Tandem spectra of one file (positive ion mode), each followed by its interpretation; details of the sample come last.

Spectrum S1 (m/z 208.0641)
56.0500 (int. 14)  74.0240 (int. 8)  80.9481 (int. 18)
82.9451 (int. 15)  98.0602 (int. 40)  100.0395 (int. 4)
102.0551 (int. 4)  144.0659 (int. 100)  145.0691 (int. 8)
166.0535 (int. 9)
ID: [M+H]+ of C7H13NO4S; best candidate, uncertain: N-Acetylmethionine sulfoxide, CC(=O)NC(CCS(C)=O)C(=O)O. RT = 18 s.
Assigned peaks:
  166.0535 C5H12NO3S+
  144.0659 C6H10NO3+
  98.0602 C5H8NO+
  74.0240 C2H4NO2+
  56.0500 C3H6N+
Ranked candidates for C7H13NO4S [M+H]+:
  0.65 N-Acetylmethionine sulfoxide, CC(=O)NC(CCS(C)=O)C(=O)O
  0.35 none of these

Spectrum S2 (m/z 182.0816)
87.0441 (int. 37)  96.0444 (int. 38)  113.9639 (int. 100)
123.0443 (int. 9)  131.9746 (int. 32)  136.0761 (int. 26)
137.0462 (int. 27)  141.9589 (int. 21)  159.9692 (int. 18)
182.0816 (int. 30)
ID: Best ion formula, uncertain: C9H12NO3+. Some main peaks are unassigned, so the spectrum may be mixed. RT = 18 s

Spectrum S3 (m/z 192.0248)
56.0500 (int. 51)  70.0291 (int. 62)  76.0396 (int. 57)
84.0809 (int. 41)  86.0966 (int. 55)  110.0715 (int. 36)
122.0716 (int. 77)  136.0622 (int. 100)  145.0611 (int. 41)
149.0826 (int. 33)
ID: No annotation. RT = 18 s

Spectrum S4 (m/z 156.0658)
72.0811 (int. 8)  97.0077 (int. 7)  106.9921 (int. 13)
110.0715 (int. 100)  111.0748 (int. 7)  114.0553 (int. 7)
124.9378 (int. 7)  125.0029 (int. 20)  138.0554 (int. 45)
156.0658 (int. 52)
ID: Best ion formula, uncertain: C7H10NO3+. May be an in-source fragment. RT = 19 s

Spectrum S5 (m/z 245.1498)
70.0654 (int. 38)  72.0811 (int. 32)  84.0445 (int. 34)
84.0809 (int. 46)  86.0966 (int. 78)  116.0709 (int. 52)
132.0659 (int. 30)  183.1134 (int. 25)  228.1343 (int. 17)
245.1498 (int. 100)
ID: Likely formula C11H20N2O4 ([M+H]+, ion C11H21N2O4+). Likely class: Carboxylic acids and derivatives. RT = 20 s.
Assigned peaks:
  245.1498 C11H21N2O4+ (precursor)
  183.1134 C9H15N2O2+
  132.0659 C5H10NO3+
  116.0709 C5H10NO2+
  86.0966 C5H12N+
  84.0809 C5H10N+
  84.0445 C4H6NO+
  72.0811 C4H10N+
  70.0654 C4H8N+

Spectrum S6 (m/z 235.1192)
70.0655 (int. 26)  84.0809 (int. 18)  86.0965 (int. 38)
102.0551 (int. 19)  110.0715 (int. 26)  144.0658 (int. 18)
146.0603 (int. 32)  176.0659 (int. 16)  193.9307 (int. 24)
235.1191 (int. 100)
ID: Best ion formula, uncertain: C11H15N4O2+. RT = 20 s.
Assigned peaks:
  235.1191 C11H15N4O2+ (precursor)
  146.0603 C9H8NO+
  110.0715 C5H8N3+
  102.0551 C4H8NO2+
  86.0965 C5H12N+
  84.0809 C5H10N+
  70.0655 C4H8N+
Ranked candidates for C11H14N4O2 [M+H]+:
  0.34 Cyclo(his-pro), O=C1C(Cc2cnc[nH]2)N=C(O)C2CCCN12
  0.66 none of these

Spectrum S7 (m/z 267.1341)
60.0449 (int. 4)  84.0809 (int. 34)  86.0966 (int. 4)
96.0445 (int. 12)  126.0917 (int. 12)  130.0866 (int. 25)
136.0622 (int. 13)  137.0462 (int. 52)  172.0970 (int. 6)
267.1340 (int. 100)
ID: Composition C13H19N2O4+; not identified further. Likely class: Carboxylic acids and derivatives. A better scan would help confirm this. RT = 21 s.
Assigned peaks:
  267.1340 C13H19N2O4+ (precursor)
  172.0970 C8H14NO3+
  130.0866 C6H12NO2+
  126.0917 C7H12NO+
  96.0445 C5H6NO+
  86.0966 C5H12N+
  84.0809 C5H10N+
  60.0449 C2H6NO+
Ranked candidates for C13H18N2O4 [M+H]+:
  0.10 CC(=O)NC(CCCCn1ccc(=O)cc1)C(=O)O (in silico)
  0.03 CC(=O)NC(CCCC[n+]1cccc(O)c1)C(=O)[O-] (in silico)
  0.87 none of these

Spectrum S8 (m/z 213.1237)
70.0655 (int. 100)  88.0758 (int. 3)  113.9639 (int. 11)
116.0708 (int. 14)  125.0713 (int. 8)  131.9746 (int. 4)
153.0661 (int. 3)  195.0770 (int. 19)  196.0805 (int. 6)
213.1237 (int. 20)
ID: [M+H]+ of C10H16N2O3; probably Pro-Pro, O=C(O)C1CCCN1C(=O)C1CCCN1 or a near isomer. Likely class: Carboxylic acids and derivatives. RT = 21 s.
Assigned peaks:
  213.1237 C10H17N2O3+ (precursor)
  125.0713 C6H9N2O+
  116.0708 C5H10NO2+
  70.0655 C4H8N+
Ranked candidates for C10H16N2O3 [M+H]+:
  0.70 Pro-Pro, O=C(O)C1CCCN1C(=O)C1CCCN1
  0.30 none of these

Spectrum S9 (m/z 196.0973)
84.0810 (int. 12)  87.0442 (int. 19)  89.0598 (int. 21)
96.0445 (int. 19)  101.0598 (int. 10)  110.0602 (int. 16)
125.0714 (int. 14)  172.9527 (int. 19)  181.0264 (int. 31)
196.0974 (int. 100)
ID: Best ion formula, uncertain: C10H14NO3+. A better scan would help confirm this. RT = 22 s

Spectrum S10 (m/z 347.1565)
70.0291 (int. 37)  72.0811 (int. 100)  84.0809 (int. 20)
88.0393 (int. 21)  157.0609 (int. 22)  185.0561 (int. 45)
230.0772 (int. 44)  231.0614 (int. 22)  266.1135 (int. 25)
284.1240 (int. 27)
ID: Likely formula C13H22N4O7 ([M+H]+, ion C13H23N4O7+). RT = 23 s.
Assigned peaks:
  284.1240 C12H18N3O5+
  266.1135 C12H16N3O4+
  231.0614 C8H11N2O6+
  230.0772 C8H12N3O5+
  185.0561 C7H9N2O4+
  157.0609 C6H9N2O3+
  88.0393 C3H6NO2+
  84.0809 C5H10N+
  72.0811 C4H10N+
  70.0291 C3H4NO+
Ranked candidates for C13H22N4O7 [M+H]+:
  0.07 Asp-Asn-Val, CC(C)C(NC(=O)C(CC(N)=O)NC(=O)C(N)CC(=O)O)C(=O)O
  0.06 Asn-Asp-Val, CC(C)C(NC(=O)C(CC(=O)O)NC(=O)C(N)CC(N)=O)C(=O)O
  0.87 none of these

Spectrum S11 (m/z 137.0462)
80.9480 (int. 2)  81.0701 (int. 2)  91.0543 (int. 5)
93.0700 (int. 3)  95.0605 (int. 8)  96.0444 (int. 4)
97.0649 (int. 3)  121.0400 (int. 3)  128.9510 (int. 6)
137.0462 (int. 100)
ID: Best ion formula, uncertain: C5H5N4O+. RT = 23 s

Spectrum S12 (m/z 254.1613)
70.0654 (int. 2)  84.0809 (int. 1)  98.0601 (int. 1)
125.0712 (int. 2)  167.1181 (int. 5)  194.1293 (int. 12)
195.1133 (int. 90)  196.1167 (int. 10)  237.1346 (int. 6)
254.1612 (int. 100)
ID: Tentatively Verpacamide A, NC(N)=NCCCC1NC(=O)C2CCCN2C1=O or a related isomer (C11H19N5O2, [M+H]+). Likely class: Carboxylic acids and derivatives. RT = 23 s.
Assigned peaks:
  254.1612 C11H20N5O2+ (precursor)
  237.1346 C11H17N4O2+
  195.1133 C10H15N2O2+
  194.1293 C10H16N3O+
  167.1181 C9H15N2O+
Ranked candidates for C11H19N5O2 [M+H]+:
  0.60 Verpacamide A, NC(N)=NCCCC1NC(=O)C2CCCN2C1=O
  0.40 none of these

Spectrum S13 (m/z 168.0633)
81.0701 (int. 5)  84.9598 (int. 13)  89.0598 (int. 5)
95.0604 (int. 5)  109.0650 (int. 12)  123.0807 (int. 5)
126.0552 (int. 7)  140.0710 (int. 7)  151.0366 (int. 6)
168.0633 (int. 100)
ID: Composition C6H11NNaO3+; not identified further. Another ion of the same compound would help confirm this. RT = 24 s

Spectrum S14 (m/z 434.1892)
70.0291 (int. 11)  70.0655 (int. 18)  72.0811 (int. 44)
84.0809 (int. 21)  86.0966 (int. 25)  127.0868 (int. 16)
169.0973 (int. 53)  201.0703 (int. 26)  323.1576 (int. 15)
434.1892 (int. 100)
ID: Likely formula C17H31N5O4S2 ([M+H]+, ion C17H32N5O4S2+). A better scan would help confirm this. RT = 24 s.
Assigned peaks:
  434.1892 C17H32N5O4S2+ (precursor)
  323.1576 C12H27N4O2S2+
  169.0973 C8H13N2O2+
  127.0868 C6H11N2O+
  86.0966 C5H12N+
  84.0809 C5H10N+
  72.0811 C4H10N+
  70.0655 C4H8N+
  70.0291 C3H4NO+

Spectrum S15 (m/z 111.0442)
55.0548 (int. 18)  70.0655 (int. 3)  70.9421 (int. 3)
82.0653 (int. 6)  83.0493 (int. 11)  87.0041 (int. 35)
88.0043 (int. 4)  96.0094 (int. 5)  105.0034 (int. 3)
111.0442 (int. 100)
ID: Likely formula C6H6O2 ([M+H]+, ion C6H7O2+). RT = 24 s

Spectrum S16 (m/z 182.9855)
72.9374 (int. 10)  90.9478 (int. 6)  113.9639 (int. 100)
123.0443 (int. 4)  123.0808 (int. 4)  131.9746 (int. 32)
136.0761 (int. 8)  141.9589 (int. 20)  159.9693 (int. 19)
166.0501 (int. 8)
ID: Reads as inorganic or metal-containing ion. RT = 25 s

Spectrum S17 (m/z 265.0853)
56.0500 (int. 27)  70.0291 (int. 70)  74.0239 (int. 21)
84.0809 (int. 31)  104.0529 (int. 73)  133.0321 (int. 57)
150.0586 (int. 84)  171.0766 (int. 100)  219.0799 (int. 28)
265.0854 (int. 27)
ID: Likely CSCCC(NC(=O)CC(N)C(=O)O)C(=O)O (C9H16N2O5S, [M+H]+). RT = 25 s.
Assigned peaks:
  265.0854 C9H17N2O5S+ (precursor)
  219.0799 C8H15N2O3S+
  171.0766 C7H11N2O3+
  150.0586 C5H12NO2S+ (*NC(CCSC)C(=O)O)
  133.0321 C5H9O2S+ (*C(CCSC)C(=O)O)
  104.0529 C4H10NS+
  84.0809 C5H10N+
  74.0239 C2H4NO2+
  70.0291 C3H4NO+
  56.0500 C3H6N+
Ranked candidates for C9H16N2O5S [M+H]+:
  0.79 CSCCC(NC(=O)CC(N)C(=O)O)C(=O)O
  0.21 none of these

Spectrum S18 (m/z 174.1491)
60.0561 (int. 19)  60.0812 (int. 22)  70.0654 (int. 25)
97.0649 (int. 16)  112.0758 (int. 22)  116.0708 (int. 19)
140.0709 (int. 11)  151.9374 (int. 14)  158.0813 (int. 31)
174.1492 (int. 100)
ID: Composition C9H20NO2+; not identified further. RT = 25 s.
Assigned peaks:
  174.1492 C9H20NO2+ (precursor)
  116.0708 C5H10NO2+
  112.0758 C6H10NO+
  97.0649 C6H9O+
  70.0654 C4H8N+
  60.0812 C3H10N+

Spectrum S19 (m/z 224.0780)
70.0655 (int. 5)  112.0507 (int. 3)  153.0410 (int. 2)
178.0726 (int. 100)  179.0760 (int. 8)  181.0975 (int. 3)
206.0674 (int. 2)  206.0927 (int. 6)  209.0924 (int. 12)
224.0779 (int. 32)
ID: [M+H]+ of C8H9N5O3; best candidate, uncertain: 2-[(6-oxo-1,7-dihydropurin-2-yl)amino]propanoic acid, CC(Nc1nc2nc[nH]c2c(=O)[nH]1)C(=O)O. RT = 26 s.
Assigned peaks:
  224.0779 C8H10N5O3+ (precursor)
  178.0726 C7H8N5O+
  70.0655 C4H8N+
Ranked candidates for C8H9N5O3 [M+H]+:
  0.57 2-[(6-oxo-1,7-dihydropurin-2-yl)amino]propanoic acid, CC(Nc1nc2nc[nH]c2c(=O)[nH]1)C(=O)O
  0.43 none of these

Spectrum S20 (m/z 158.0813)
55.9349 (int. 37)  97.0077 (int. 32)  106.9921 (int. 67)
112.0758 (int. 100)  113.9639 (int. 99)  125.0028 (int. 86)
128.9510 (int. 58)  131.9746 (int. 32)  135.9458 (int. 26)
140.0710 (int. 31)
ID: Likely formula C7H11NO3 ([M+H]+, ion C7H12NO3+). Some main peaks are unassigned, so the spectrum may be mixed. RT = 27 s

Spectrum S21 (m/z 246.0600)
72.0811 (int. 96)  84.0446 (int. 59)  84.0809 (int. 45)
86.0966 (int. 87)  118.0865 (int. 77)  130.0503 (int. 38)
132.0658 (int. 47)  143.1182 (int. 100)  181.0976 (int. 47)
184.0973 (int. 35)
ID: Fragments with one fitting formula: 132.0658 C5H10NO3+, 130.0503 C5H8NO3+, 118.0865 C5H12NO2+, 84.0809 C5H10N+, 84.0446 C4H6NO+, 72.0811 C4H10N+. Often a marker: 84.0809 (lysine or pipecolate immonium), 84.0446 (glutamate or glutamine fragment); isomers are possible. RT = 27 s

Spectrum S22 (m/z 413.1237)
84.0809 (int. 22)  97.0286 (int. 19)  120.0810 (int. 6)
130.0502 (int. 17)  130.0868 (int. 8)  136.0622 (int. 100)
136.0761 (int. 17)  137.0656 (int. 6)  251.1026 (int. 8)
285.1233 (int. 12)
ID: Likely formula C15H20N6O6S ([M+H]+, ion C15H21N6O6S+). RT = 29 s.
Assigned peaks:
  285.1233 C14H15N5O2+•
  251.1026 C12H15N2O4+
  136.0761 C8H10NO+
  136.0622 C5H6N5+
  130.0868 C6H12NO2+
  130.0502 C5H8NO3+
  120.0810 C8H10N+
  97.0286 C5H5O2+
  84.0809 C5H10N+
Ranked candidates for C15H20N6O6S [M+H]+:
  0.16 CC(=O)NC(CSCC1OC(n2cnc3c(N)ncnc32)C(O)C1O)C(=O)O (in silico)
  0.84 none of these

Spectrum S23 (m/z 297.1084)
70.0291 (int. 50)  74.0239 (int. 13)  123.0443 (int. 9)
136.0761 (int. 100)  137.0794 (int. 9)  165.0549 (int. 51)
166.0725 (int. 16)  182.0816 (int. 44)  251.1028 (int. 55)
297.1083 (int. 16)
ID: [M+H]+ of C13H16N2O6; best candidate, uncertain: NC(CC(=O)NC(Cc1ccc(O)cc1)C(=O)O)C(=O)O. RT = 30 s.
Assigned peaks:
  297.1083 C13H17N2O6+ (precursor)
  251.1028 C12H15N2O4+
  182.0816 C9H12NO3+
  165.0549 C9H9O3+
  136.0761 C8H10NO+
  123.0443 C7H7O2+
  74.0239 C2H4NO2+
  70.0291 C3H4NO+
Ranked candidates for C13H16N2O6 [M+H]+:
  0.62 NC(CC(=O)NC(Cc1ccc(O)cc1)C(=O)O)C(=O)O
  0.09 Aspartyltyrosine, NC(CC(=O)O)C(=O)NC(Cc1ccc(O)cc1)C(=O)O
  0.29 none of these

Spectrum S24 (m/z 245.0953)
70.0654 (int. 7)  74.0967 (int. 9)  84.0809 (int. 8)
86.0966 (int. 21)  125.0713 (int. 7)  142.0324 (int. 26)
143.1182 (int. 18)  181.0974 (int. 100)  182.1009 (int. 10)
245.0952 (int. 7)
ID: Tentatively Cyclo(L-Pro-OMet), C[S+]([O-])CCC1NC(=O)C2CCCN2C1=O or a related isomer (C10H16N2O3S, [M+H]+). RT = 30 s.
Assigned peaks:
  245.0952 C10H17N2O3S+ (precursor)
  181.0974 C9H13N2O2+
  143.1182 C7H15N2O+
  142.0324 C6H8NOS+
  125.0713 C6H9N2O+
  86.0966 C5H12N+
  84.0809 C5H10N+
  74.0967 C4H12N+
  70.0654 C4H8N+
Ranked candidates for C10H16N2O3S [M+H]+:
  0.59 Cyclo(L-Pro-OMet), C[S+]([O-])CCC1NC(=O)C2CCCN2C1=O
  0.41 none of these

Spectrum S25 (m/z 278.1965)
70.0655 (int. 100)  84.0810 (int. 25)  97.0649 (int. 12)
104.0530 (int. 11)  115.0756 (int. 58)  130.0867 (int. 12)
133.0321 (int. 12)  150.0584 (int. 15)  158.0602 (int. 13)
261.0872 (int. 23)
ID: Fragments with one fitting formula: 130.0867 C6H12NO2+, 115.0756 C6H11O2+, 84.0810 C5H10N+, 70.0655 C4H8N+. Often a marker: 84.0810 (lysine or pipecolate immonium), 70.0655 (proline immonium); isomers are possible. Candidate ion formulas, none certain: C13H28NO5+ (57% of fragment height). RT = 30 s

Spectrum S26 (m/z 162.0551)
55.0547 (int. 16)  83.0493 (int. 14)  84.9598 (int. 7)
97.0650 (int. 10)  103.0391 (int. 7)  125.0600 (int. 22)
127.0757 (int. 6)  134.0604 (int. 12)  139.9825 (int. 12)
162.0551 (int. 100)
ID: Composition C9H8NO2+; not identified further. A better scan would help confirm this. RT = 31 s

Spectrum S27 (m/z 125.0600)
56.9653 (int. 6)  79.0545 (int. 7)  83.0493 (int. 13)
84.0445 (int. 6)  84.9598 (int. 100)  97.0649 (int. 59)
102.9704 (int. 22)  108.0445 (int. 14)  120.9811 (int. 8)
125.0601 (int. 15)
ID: Composition C7H9O2+; not identified further. Some main peaks are unassigned, so the spectrum may be mixed. RT = 31 s

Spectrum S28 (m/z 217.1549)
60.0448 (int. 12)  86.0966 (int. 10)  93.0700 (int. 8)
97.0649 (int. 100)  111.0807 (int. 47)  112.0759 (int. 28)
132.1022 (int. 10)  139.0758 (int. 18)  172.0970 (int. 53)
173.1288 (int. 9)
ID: Likely formula C10H17NO3 ([M+NH4]+, ion C10H21N2O3+). RT = 31 s.
Assigned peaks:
  173.1288 C8H17N2O2+
  172.0970 C8H14NO3+
  139.0758 C8H11O2+
  132.1022 C6H14NO2+
  112.0759 C6H10NO+
  111.0807 C7H11O+
  97.0649 C6H9O+
  93.0700 C7H9+
  86.0966 C5H12N+
  60.0448 C2H6NO+

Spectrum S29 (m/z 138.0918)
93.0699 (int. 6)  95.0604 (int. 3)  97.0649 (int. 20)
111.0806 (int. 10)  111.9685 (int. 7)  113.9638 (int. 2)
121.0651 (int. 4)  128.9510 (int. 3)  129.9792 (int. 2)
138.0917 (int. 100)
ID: Composition C8H12NO+; not identified further. A better scan would help confirm this. RT = 32 s.
Assigned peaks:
  138.0917 C8H12NO+ (precursor)
  121.0651 C8H9O+
  111.0806 C7H11O+
  97.0649 C6H9O+
  93.0699 C7H9+

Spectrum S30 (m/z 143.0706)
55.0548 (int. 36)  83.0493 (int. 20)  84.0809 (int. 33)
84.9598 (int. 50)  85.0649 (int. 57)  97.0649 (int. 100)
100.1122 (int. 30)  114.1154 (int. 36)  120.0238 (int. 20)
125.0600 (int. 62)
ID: Neutral losses: H2O to 125.0600, CH2O2 to 97.0649, C2H4O2 to 83.0493. Fragments with one fitting formula: 125.0600 C7H9O2+, 97.0649 C6H9O+, 85.0649 C5H9O+, 83.0493 C5H7O+, 55.0548 C4H7+. RT = 32 s

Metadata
Organism: Mus musculus
Acquired on: Q Exactive
Treatment: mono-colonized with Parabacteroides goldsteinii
Material: feces
Dataset: Mono-Colonized GF Reporter Mice
